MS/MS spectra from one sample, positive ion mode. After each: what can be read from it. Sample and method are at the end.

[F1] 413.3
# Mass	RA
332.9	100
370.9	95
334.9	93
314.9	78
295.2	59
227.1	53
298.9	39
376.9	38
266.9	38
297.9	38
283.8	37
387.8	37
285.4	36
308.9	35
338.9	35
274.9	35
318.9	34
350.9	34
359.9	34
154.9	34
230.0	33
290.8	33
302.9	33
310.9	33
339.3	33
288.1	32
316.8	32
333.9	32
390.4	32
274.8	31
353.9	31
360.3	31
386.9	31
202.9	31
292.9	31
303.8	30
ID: Ion formula probably C24H38NaO4+. The call may need more than this one scan. It comes off at 126 s.

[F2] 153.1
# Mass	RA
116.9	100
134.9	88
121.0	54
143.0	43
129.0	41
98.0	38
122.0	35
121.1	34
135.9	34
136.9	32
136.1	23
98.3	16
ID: Composition C8H9O3+; not identified further. A better scan would help confirm this. It comes off at 212 s.

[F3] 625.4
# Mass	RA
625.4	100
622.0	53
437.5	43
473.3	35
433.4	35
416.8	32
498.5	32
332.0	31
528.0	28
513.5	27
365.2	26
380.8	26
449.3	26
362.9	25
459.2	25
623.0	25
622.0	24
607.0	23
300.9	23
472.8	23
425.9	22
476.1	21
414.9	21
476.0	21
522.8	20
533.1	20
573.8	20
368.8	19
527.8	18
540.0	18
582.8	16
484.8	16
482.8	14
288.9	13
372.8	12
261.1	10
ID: Ion formula probably C34H57O10+. The call may need more than this one scan. It comes off at 383 s.

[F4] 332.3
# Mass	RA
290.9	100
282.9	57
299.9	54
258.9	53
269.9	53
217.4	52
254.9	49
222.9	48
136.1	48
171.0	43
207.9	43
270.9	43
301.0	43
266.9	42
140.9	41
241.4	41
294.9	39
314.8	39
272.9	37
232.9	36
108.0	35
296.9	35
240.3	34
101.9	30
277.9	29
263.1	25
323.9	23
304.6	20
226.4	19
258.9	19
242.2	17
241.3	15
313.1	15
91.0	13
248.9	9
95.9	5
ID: Ion formula probably C23H42N+. A better scan would help confirm this. It comes off at 411 s.

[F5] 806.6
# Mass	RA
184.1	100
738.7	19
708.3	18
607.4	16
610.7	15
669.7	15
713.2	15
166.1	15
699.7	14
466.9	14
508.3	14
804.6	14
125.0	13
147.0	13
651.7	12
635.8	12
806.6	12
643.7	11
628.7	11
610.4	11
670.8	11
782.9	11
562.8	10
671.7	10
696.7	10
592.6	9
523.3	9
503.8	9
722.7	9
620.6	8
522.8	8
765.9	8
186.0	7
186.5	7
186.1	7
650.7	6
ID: Ion formula probably C46H81NO8P+. A better scan would help confirm this. It comes off at 441 s.

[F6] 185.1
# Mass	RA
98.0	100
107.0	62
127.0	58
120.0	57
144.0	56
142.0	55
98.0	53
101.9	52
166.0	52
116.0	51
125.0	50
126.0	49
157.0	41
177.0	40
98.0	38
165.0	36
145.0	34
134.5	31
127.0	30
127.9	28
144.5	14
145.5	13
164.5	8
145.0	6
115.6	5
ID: Ion formula probably C10H17O3+. The call may need more than this one scan. It comes off at 463 s.

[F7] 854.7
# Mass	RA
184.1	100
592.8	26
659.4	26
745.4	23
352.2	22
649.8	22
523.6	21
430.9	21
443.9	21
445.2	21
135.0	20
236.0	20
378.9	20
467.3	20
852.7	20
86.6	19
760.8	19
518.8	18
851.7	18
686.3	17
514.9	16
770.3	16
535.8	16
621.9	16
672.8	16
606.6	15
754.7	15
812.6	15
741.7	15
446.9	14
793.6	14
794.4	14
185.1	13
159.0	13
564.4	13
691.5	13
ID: Ion formula probably C50H97NO7P+. A better scan would help confirm this. It comes off at 539 s.

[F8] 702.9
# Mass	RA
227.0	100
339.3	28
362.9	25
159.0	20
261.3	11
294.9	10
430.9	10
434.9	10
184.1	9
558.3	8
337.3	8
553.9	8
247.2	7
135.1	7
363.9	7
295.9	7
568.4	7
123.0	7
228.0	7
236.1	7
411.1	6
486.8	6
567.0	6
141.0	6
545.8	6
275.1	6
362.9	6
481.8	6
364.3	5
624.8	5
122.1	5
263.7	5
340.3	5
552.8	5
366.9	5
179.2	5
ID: Reads as salt cluster ion (C7H14O21P2Na9+). A better scan would help confirm this. It comes off at 626 s.

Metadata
Sample origin: Homo sapiens
Instrument: maXis
Preparation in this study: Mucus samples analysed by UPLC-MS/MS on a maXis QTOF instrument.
Material: sinus mucus
Title: CF sinusitis samples
Accession: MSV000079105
